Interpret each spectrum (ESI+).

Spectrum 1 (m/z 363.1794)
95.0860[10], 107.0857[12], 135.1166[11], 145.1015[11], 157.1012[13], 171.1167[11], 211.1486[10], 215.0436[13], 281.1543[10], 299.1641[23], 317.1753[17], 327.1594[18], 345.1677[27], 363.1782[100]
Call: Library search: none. No formula scored well. Mass differences fit 2 H2O to 327.1594, CH2O2 to 317.1753, CH2O2 + H2O to 299.1641. By mass alone: 171.1167 C13H15+, 157.1012 C12H13+, 145.1015 C11H13+, 135.1166 C10H15+, 107.0857 C8H11+, 95.0860 C7H11+. tR 430 s.

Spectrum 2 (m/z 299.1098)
81.0704[11] <C6H9+>, 93.0707[11] <C7H9+>, 102.0550[8], 105.0699[9] <C8H9+>, 107.0858[11] <C8H11+>, 109.1012[9] <C8H13+>, 121.1015[12] <C9H13+>, 123.0806[8] <C8H11O+>, 145.1007[8] <C11H13+>, 147.1163[9] <C11H15+>, 157.1016[12] <C12H13+>, 211.0570[8] <C8H12NaO5+ loss of C4H8O2>, 253.1972[8], 299.1087[100] <C12H20NaO7+ (precursor)>
Call: Likely Triethyl citrate, CCOC(=O)CC(O)(CC(=O)OCC)C(=O)OCC (C12H20O7, [M+Na]+). Another ion of the same compound would help confirm this. (p = 0.78). tR 409 s.

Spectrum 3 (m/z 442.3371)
115.0756[9] <C6H11O2+>, 117.0912[100] <C6H13O2+>, 175.1328[41] <C9H19O3+>, 233.1745[13] <C12H25O4+>, 251.1851[6] <C12H27O5+>, 425.3107[11] <C21H45O8+ loss of NH3>
Call: Likely PPG (7), CC(O)COC(C)COC(C)COC(C)COC(C)COC(C)COC(C)CO (C21H44O8, [M+NH4]+). (p = 0.76). tR 422 s.
Chance of each structure for C21H44O8 [M+NH4]+: 76% PPG (7), CC(O)COC(C)COC(C)COC(C)COC(C)COC(C)COC(C)CO; 4% CC(O)COCC(C)OCC(C)OCC(C)OCC(C)OCC(C)OCC(C)O; 20% not listed

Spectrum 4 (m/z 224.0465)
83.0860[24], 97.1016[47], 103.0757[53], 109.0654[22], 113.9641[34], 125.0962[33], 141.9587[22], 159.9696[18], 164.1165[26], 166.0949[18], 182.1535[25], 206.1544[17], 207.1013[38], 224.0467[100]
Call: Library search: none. No formula scored well. tR 420 s.

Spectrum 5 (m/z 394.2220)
135.0806[60] <C9H11O+>, 209.1167[100] <C12H17O3+>, 285.1482[28] <C18H21O3+>, 313.1437[46] <C19H21O4+ loss of C2H11NO2>, 313.1799[49] <C20H25O3+ loss of CH7NO3>, 331.1541[60] <C19H23O5+ loss of C2H9NO>, 331.1913[37] <C20H27O4+ loss of CH5NO2>, 341.1379[32], 341.1754[54] <C21H25O4+ loss of 2 H2O + NH3>, 359.1484[95], 359.1861[77] <C21H27O5+ loss of H2O + NH3>, 376.1753[28], 377.1561[94], 377.2029[50]
Call: Likely Bisphenol A bis(2,3-dihydroxypropyl) ether, CC(C)(c1ccc(OCC(O)CO)cc1)c1ccc(OCC(O)CO)cc1 or a close isomer (C21H28O6, [M+NH4]+). Class: Benzene and substituted derivatives. (p = 0.86). tR 402 s.
Chance of each structure for C21H28O6 [M+NH4]+: 43% Bisphenol A bis(2,3-dihydroxypropyl) ether, CC(C)(c1ccc(OCC(O)CO)cc1)c1ccc(OCC(O)CO)cc1; 57% not listed

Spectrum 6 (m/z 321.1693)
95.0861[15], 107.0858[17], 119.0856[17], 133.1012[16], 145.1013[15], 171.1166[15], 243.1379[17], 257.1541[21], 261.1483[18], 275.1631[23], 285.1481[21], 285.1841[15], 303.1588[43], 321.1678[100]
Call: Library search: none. No formula scored well. Mass differences fit H2O to 303.1588, 2 H2O to 285.1481, C2H4O2 to 261.1483, CH2O2 + H2O to 257.1541. By mass alone: 171.1166 C13H15+, 145.1013 C11H13+, 133.1012 C10H13+, 119.0856 C9H11+, 107.0858 C8H11+. tR 427 s.

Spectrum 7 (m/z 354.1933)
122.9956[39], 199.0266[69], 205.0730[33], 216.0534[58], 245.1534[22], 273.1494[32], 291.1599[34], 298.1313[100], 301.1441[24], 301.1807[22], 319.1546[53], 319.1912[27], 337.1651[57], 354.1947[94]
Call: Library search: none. Tentative formulas, best first: C18H29ClN3O2+ (63% of fragment height). Mass differences fit C4H8 to 298.1313. tR 435 s.

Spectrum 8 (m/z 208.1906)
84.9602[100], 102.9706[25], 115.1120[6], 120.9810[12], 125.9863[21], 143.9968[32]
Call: Ion formula probably C10H26NO3+. Another ion of the same compound would help confirm this. Some main peaks are unassigned, so the spectrum may be mixed. tR 414 s.

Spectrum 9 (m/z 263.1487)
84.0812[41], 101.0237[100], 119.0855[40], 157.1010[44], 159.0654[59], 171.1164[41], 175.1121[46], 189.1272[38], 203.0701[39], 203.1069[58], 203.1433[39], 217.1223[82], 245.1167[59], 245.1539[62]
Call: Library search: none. No formula scored well. By mass alone: 159.0654 C7H11O4+, 101.0237 C4H5O3+, 84.0812 C5H10N+. tR 397 s.

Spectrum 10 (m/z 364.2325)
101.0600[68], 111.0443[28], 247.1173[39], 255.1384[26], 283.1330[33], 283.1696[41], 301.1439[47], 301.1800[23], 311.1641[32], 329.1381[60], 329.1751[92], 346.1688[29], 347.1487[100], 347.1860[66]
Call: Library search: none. No formula scored well. By mass alone: 111.0443 C6H7O2+, 101.0600 C5H9O2+. tR 420 s.

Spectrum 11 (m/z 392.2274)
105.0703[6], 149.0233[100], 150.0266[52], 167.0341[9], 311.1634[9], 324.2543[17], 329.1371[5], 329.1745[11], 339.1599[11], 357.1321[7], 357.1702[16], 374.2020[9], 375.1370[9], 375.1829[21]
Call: Ion formula probably C18H34NO8+. A better scan would help confirm this. tR 396 s.

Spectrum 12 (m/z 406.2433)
111.0444[13] <C6H7O2+>, 129.0547[11] <C6H9O3+>, 185.0960[24] <C13H13O+>, 186.0997[24], 203.1067[44] <C13H15O2+>, 204.1100[43], 215.1275[100] <C11H19O4+>, 268.1780[10], 292.1168[10], 343.1884[9], 371.1479[10], 371.1862[13], 388.2203[27], 389.1993[13]
Call: Ion formula probably C19H36NO8+. (p = 0.51). tR 435 s.

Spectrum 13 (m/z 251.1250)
107.0862[7] <C8H11+>, 119.0857[10] <C9H11+>, 123.0809[10] <C8H11O+>, 131.0855[7] <C10H11+>, 133.1014[8] <C10H13+>, 145.1012[11] <C11H13+>, 159.1169[11] <C12H15+ loss of H5NaO4>, 163.1121[9] <C11H15O+ loss of CH5NaO3>, 173.0965[9] <C12H13O+ loss of H7NaO3>, 191.1065[11] <C12H15O2+ loss of H5NaO2>, 205.1225[16], 233.1172[18], 233.1530[16], 251.1255[100] <C12H20NaO4+ (precursor)>
Call: C12H20NaO4+; most likely C12H20O4 as [M+Na]+. No structure assigned. (p = 0.72). tR 415 s.

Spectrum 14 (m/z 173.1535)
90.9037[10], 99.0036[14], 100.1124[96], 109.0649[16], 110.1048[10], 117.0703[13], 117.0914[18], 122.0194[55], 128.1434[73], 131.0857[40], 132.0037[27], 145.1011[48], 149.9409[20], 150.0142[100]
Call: C10H21O2+; most likely C10H20O2 as [M+H]+. No structure assigned. Some main peaks are unassigned, so the spectrum may be mixed. tR 414 s.

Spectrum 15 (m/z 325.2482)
121.1013[27] <C9H13+>, 133.1012[33] <C10H13+>, 135.1169[24] <C10H15+>, 145.1012[24] <C11H13+>, 147.1168[38] <C11H15+>, 161.0961[30] <C11H13O+>, 175.1117[32] <C12H15O+>, 237.1636[31], 255.1742[65], 272.2007[42] <C18H26NO+ loss of 2 H2O + NH3>, 273.1848[100], 290.2112[64] <C18H28NO2+ loss of H2O + NH3>, 291.1954[29], 325.2490[29] <C18H33N2O3+ (precursor)>
Call: C18H33N2O3+; most likely C18H32N2O3 as [M+H]+. No structure assigned. A better scan would help confirm this. (p = 0.84). tR 416 s.

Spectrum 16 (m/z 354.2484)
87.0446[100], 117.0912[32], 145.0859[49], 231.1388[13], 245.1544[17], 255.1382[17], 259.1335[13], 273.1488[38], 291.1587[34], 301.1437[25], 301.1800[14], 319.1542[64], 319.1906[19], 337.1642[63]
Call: C16H36NO7+; most likely C16H32O7 as [M+NH4]+. No structure assigned. Some main peaks are unassigned, so the spectrum may be mixed. tR 412 s.

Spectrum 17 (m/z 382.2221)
171.1167[28] <C13H15+>, 245.1535[28] <C16H21O2+>, 273.1488[37] <C17H21O3+>, 283.1692[35] <C19H23O2+ loss of CH9NO4>, 301.1432[65] <C18H21O4+ loss of C2H11NO2>, 301.1797[58] <C19H25O3+ loss of CH7NO3>, 319.1540[70] <C18H23O5+ loss of C2H9NO>, 319.1904[35] <C19H27O4+ loss of CH5NO2>, 329.1378[37], 329.1748[74] <C20H25O4+ loss of 2 H2O + NH3>, 347.1482[76], 347.1857[97] <C20H27O5+ loss of H2O + NH3>, 365.1584[100], 365.1969[67] <C20H29O6+ loss of NH3>
Call: C20H32NO6+; most likely C20H28O6 as [M+NH4]+. No structure assigned. (p = 0.95). tR 404 s.

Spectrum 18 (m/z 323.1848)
107.0858[25] <C8H11+>, 119.0859[24] <C9H11+>, 121.0651[24] <C8H9O+>, 123.0808[20] <C8H11O+>, 145.1011[26] <C11H13+>, 159.1169[24] <C12H15+>, 259.0852[93], 259.1686[27] <C17H23O2+ loss of CH2O2 + H2O>, 277.0969[27], 287.1274[31], 287.1633[24], 305.1380[36], 305.1747[33] <C18H25O4+ loss of H2O>, 323.1840[100] <C18H27O5+ (precursor)>
Call: Composition C18H27O5+; not identified further. (p = 0.99). tR 422 s.

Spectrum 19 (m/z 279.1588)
81.0704[21] <C6H9+>, 95.0862[23] <C7H11+>, 119.0857[27] <C9H11+>, 121.1014[19] <C9H13+>, 123.0805[24] <C8H11O+>, 133.1010[23] <C10H13+>, 149.0232[38] <C8H5O3+>, 159.1169[24] <C12H15+>, 173.1330[21] <C13H17+>, 215.1422[25], 233.1530[35] <C15H21O2+ loss of CH2O2>, 243.1380[23] <C16H19O2+ loss of 2 H2O>, 261.1488[45] <C16H21O3+ loss of H2O>, 279.1582[100] <C16H23O4+ (precursor)>
Call: C16H23O4+; most likely C16H22O4 as [M+H]+. No structure assigned. (p = 0.84). tR 436 s.

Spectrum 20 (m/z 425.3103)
81.0703[9] <C6H9+>, 95.0861[8] <C7H11+>, 97.0652[7] <C6H9O+>, 99.0810[8] <C6H11O+>, 105.0701[7] <C8H9+>, 107.0858[10] <C8H11+>, 109.0653[7] <C7H9O+>, 109.1015[9] <C8H13+>, 115.0757[9] <C6H11O2+>, 117.0913[100] <C6H13O2+>, 175.1117[7] <C12H15O+>, 175.1331[22] <C9H19O3+>, 372.1858[7], 390.1598[8]
Call: Likely PPG (7), CC(O)COC(C)COC(C)COC(C)COC(C)COC(C)COC(C)CO or a close isomer (C21H44O8, [M+H]+). (p = 0.78). tR 421 s.
Chance of each structure for C21H44O8 [M+H]+: 29% PPG (7), CC(O)COC(C)COC(C)COC(C)COC(C)COC(C)COC(C)CO; 5% CC(O)COCC(C)OCC(C)OCC(C)OCC(C)OCC(C)OCC(C)O; 4% OCCCOCCCOCCCOCCCOCCCOCCCOCCCO; 62% not listed

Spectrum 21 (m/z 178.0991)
79.0548[5] <C6H7+ loss of C2H10ClNO>, 81.0705[5] <C6H9+ loss of C2H8ClNO>, 83.0861[49] <C6H11+ loss of C2H6ClNO>, 86.0606[10] <C4H8NO+ loss of C4H9Cl>, 97.1016[72] <C7H13+ loss of CH4ClNO>, 100.0760[7] <C5H10NO+ loss of C3H7Cl>, 100.1124[10] <C6H14N+ loss of C2H3ClO>, 107.0859[11], 119.0494[6], 125.0962[33], 142.1225[10] <C8H16NO+ loss of HCl>, 178.0995[100] <C8H17ClNO+ (precursor)>
Call: Tentatively 8-chlorooctanamide, NC(=O)CCCCCCCCl (C8H16ClNO, [M+H]+). (p = 0.64). tR 395 s.
Chance of each structure for C8H16ClNO [M+H]+: 64% 8-chlorooctanamide, NC(=O)CCCCCCCCl; 36% not listed

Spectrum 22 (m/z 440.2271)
95.0860[27] <C7H11+>, 299.1645[27] <C19H23O3+>, 341.1743[58] <C21H25O4+ loss of CH9NO4>, 359.1481[39], 359.1865[66] <C21H27O5+ loss of CH7NO3>, 369.1696[44] <C22H25O5+ loss of H9NO3>, 377.1527[30], 377.2002[33], 387.1812[77] <C22H27O6+ loss of 2 H2O + NH3>, 405.1510[47], 405.1956[100], 422.2109[30], 423.2013[36] <C22H31O8+ loss of NH3>, 440.2277[58] <C22H34NO8+ (precursor)>
Call: C22H34NO8+; most likely C22H30O8 as [M+NH4]+. No structure assigned. (p = 0.91). tR 394 s.

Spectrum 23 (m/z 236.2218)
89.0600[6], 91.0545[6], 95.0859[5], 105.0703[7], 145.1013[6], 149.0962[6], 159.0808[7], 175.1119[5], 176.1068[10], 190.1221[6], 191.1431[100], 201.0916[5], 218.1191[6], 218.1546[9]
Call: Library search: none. No formula scored well. tR 414 s.

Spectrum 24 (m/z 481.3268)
107.0858[13] <C8H11+>, 119.0858[14] <C9H11+>, 121.1017[11] <C9H13+>, 209.1331[12] <C16H17+>, 227.1436[26] <C16H19O+>, 235.1484[17] <C18H19+>, 253.1593[16] <C18H21O+>, 317.2261[40] <C24H29+>, 335.2368[100] <C24H31O+>, 353.2479[23] <C24H33O2+>, 410.2692[47] <C26H36NO3+ loss of H9NO3>, 428.2786[58], 446.2900[85] <C26H40NO5+ loss of H2O + NH3>, 464.2973[30]
Call: Tentatively 7-oxo-glycodeoxycholate, CC(CCC(=O)NCC(=O)O)C1CCC2C3C(=O)CC4CC(O)CCC4(C)C3CC(O)C12C or a related isomer (C26H41NO6, [M+NH4]+). Class: Steroids and steroid derivatives. (p = 0.52). tR 425 s.
Chance of each structure for C26H41NO6 [M+NH4]+: 35% 7-oxo-glycodeoxycholate, CC(CCC(=O)NCC(=O)O)C1CCC2C3C(=O)CC4CC(O)CCC4(C)C3CC(O)C12C; 65% not listed

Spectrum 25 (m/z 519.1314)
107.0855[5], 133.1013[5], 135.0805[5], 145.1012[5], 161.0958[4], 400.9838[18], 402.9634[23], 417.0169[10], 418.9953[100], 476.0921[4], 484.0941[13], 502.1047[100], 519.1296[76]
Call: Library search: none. No formula scored well. By mass alone: 135.0805 C9H11O+, 133.1013 C10H13+, 107.0855 C8H11+. tR 406 s.

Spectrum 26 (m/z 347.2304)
93.0704[7] <C7H9+>, 107.0858[9] <C8H11+>, 119.0858[10] <C9H11+>, 131.0856[7] <C10H11+>, 145.1010[7] <C11H13+>, 157.1012[7] <C12H13+>, 171.1167[7] <C13H15+>, 269.1542[7], 283.1695[11], 301.1798[9], 311.1635[7], 329.1378[10], 329.1751[18], 347.2307[100] <C18H32N2NaO3+ (precursor)>
Call: Ion formula probably C18H32N2NaO3+. Another ion of the same compound would help confirm this. (p = 0.76). tR 418 s.

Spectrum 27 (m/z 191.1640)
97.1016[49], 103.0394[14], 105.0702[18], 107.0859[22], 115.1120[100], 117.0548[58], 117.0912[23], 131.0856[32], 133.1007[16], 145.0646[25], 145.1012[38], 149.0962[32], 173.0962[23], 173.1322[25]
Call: Ion formula probably C10H23O3+. tR 413 s.

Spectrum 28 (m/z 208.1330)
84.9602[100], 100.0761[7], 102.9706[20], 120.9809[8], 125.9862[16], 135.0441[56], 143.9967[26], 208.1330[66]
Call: Composition C12H18NO2+; not identified further. Some main peaks are unassigned, so the spectrum may be mixed. tR 397 s.

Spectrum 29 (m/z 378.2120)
101.0600[9] <C5H9O2+>, 111.0442[18] <C6H7O2+>, 129.0546[15] <C6H9O3+>, 147.0650[9] <C6H11O4+>, 215.1275[100] <C11H19O4+>
Call: C17H32NO8+; most likely C17H28O8 as [M+NH4]+. No structure assigned. Class: Carboxylic acids and derivatives. (p = 0.99). tR 434 s.
Chance of each structure for C17H28O8 [M+NH4]+: 30% CC(C)(COC(=O)CCCCC(=O)O)COC(=O)CCCCC(=O)O; 10% 6-[5-(5-carboxypentanoyloxy)pentoxy]-6-oxohexanoic acid, O=C(O)CCCCC(=O)OCCCCCOC(=O)CCCCC(=O)O; 7% 6-[3-(5-carboxypentanoyloxy)pentoxy]-6-oxohexanoic acid, CCC(CCOC(=O)CCCCC(=O)O)OC(=O)CCCCC(=O)O; 4% 6-[4-(5-carboxypentanoyloxy)pentoxy]-6-oxohexanoic acid, CC(CCCOC(=O)CCCCC(=O)O)OC(=O)CCCCC(=O)O; 49% not listed

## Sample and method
Source given for the study: environmental samples
Mass spectrometer: Q Exactive
This injection: extract: solid phase extraction (PPL), methanol elution; material: seawater dissolved organic matter; method: C18 reverse phase, Q Exactive; depth (m): 10; setting: reef
Data set: DOM samples from Aruba 2019
Tags: dissolved organic matter
